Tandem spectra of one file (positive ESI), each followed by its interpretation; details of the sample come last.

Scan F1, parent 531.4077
{77.0045, 426} [C2H5OS+]
{83.0869, 107} [C6H11+]
{85.0992, 82}
{91.0574, 84} [C4H11S+]
{105.0006, 999} [C3H5O2S+]
{107.0848, 74} [C8H11+]
{119.0878, 112} [C6H15S+]
{123.0098, 93} [C3H7O3S+]
{205.9908, 74}
{531.4084, 166} [precursor]
ID: Tentatively Didodecyl 3,3'-sulphinylbispropionate, CCCCCCCCCCCCOC(=O)CC[S+]([O-])CCC(=O)OCCCCCCCCCCCC or a related isomer (C30H58O5S, [M+H]+). Observed at 5.5 min.
Ranked candidates for C30H58O5S [M+H]+: Didodecyl 3,3'-sulphinylbispropionate, CCCCCCCCCCCCOC(=O)CC[S+]([O-])CCC(=O)OCCCCCCCCCCCC 66% | other 34%

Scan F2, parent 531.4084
{77.0047, 364} [C2H5OS+]
{85.1008, 140} [C6H13+]
{86.9893, 88} [C3H3OS+]
{105.0011, 999} [C3H5O2S+]
{107.0005, 71}
{175.1276, 148}
{184.0742, 91}
{209.1238, 108}
{240.0780, 85}
{528.9954, 74}
ID: Likely formula C30H58O5S ([M+H]+, ion C30H59O5S+). A better scan would help confirm this. Observed at 5.6 min.
Ranked candidates for C30H58O5S [M+H]+: Didodecyl 3,3'-sulphinylbispropionate, CCCCCCCCCCCCOC(=O)CC[S+]([O-])CCC(=O)OCCCCCCCCCCCC 19% | CCCCCCCCCCCCOC(=O)CCSCC(O)C(=O)OCCCCCCCCCCCC 4% | other 77%

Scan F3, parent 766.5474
{79.0539, 66} [C6H7+]
{86.0966, 229} [C5H12N+]
{91.0548, 71} [C7H7+]
{95.0857, 53} [C7H11+]
{125.0004, 179}
{184.0747, 999}
{185.0775, 60}
{623.5067, 101}
{624.5069, 56}
{625.5182, 87}
ID: A weak lead: PE 38:5, C43H76NO8P, [M+H]+. A better scan would help confirm this. Observed at 5.8 min.

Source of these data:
Organism: Mus musculus
MS platform: maXis
Preparation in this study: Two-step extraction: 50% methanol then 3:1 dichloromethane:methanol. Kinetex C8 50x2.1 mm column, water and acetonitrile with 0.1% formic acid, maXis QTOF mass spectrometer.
Material: heart tissue
Health: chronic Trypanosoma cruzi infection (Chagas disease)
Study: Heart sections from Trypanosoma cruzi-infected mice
